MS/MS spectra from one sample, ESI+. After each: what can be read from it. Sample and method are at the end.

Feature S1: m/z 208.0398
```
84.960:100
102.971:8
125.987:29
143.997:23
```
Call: Probably not a sample metabolite as such: calcium adduct ion, CaC7H10N3O2+. Confidence 0.80. RT = 6.1 min

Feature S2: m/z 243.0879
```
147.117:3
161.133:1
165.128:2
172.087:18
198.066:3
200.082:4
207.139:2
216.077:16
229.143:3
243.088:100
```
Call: Tentatively lumichrome, Cc1cc2nc3[nH]c(=O)[nH]c(=O)c3nc2cc1C (C12H10N4O2, [M+H]+). Class: Pteridines and derivatives. Confidence 0.55. RT = 6.1 min.
Fragment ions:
- 243.088 precursor
- 216.077 C11H10N3O2+
- 200.082 C11H10N3O+
- 198.066 C11H8N3O+
- 172.087 C10H10N3+
Structure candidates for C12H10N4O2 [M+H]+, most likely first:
- lumichrome, Cc1cc2nc3[nH]c(=O)[nH]c(=O)c3nc2cc1C, p=55%
- 8,9-dimethyl-1H-pyrimido[5,4-c]cinnoline-2,4-dione, Cc1cc2nnc3c(=O)[nH]c(=O)[nH]c3c2cc1C, p=3%
- other, p=42%

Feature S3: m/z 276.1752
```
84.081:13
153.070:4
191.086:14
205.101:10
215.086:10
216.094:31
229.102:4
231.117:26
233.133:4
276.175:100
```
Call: Likely cyclobenzaprine, CN(C)CCC=C1c2ccccc2C=Cc2ccccc21 or a close isomer (C20H21N, [M+H]+). Class: Dibenzocycloheptenes. Confidence 0.78. RT = 6.1 min.
Fragment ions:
- 276.175 precursor
- 233.133 C18H17+
- 231.117 C18H15+
- 216.094 C17H12+•
- 205.101 C16H13+
- 191.086 C15H11+
- 153.070 C12H9+
- 84.081 C5H10N+
Structure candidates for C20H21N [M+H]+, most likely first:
- cyclobenzaprine, CN(C)CCC=C1c2ccccc2C=Cc2ccccc21, p=37%
- other, p=63%

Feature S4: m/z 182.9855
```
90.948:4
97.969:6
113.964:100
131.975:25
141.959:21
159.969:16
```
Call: Likely inorganic or metal-containing ion. Confidence 0.80. RT = 6.2 min

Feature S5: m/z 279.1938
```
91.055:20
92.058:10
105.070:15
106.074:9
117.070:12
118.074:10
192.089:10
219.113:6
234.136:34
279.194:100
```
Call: Best ion formula, uncertain: C20H24N+. What was isolated is the M+1 isotope of that ion. RT = 6.3 min

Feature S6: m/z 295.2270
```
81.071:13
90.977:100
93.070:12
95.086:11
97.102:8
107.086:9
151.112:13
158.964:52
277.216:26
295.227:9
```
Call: Likely formula C18H30O3 ([M+H]+, ion C18H31O3+). Some main peaks are unassigned, so the spectrum may be mixed. RT = 6.4 min

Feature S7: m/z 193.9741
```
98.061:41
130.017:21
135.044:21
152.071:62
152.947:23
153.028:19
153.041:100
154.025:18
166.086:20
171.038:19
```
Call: Not annotated. RT = 6.4 min

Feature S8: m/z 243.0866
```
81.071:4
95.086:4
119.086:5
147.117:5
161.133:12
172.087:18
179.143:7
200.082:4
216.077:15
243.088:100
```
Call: Losses from the precursor: HCN to 216.077, HNCO to 200.082. Fragments with one fitting formula: 172.087 C10H10N3+, 95.086 C7H11+, 81.071 C6H9+. RT = 6.5 min

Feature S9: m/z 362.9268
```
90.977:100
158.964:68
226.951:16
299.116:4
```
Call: Probably not a sample metabolite as such: salt cluster ion, C5H5O10Na6+. Confidence 0.94. RT = 6.5 min

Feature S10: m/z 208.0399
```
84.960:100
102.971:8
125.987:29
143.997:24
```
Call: Probably not a sample metabolite as such: calcium adduct ion, CaC7H10N3O2+. Confidence 0.80. RT = 6.5 min

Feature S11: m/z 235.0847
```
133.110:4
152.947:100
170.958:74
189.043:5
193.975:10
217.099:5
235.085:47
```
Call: Likely inorganic or metal-containing ion. Confidence 0.80. RT = 6.8 min

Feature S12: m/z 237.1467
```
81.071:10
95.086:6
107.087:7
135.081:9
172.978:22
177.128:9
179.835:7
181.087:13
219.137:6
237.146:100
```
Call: Ion formula C12H22NaO3+; adduct and structure open. Another ion of the same compound would help confirm this. RT = 6.9 min

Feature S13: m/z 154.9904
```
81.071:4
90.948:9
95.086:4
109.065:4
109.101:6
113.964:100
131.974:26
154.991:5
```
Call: Probably not a sample metabolite as such: iron adduct ion, FeC4H7N2O+. Confidence 0.92. RT = 6.9 min

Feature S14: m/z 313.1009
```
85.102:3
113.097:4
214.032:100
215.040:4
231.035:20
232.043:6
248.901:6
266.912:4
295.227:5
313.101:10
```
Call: Best ion formula, uncertain: C17H17N2O2S+. Confidence 0.69. RT = 7.0 min.
Fragment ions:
- 313.101 precursor
- 232.043 C12H10NO2S+
- 231.035 C12H9NO2S+•
- 214.032 C12H8NOS+

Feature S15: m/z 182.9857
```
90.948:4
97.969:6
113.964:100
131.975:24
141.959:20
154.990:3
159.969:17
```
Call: Likely inorganic or metal-containing ion. Confidence 0.80. RT = 7.0 min

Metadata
Organism: Mus musculus
Mass spectrometer: Q Exactive
Study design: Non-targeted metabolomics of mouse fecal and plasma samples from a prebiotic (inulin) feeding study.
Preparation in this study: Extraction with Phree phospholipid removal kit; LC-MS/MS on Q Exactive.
Treatment: inulin prebiotic
Material: plasma
Extract: Phree phospholipid removal kit
Project: Plasma and Fecal Samples
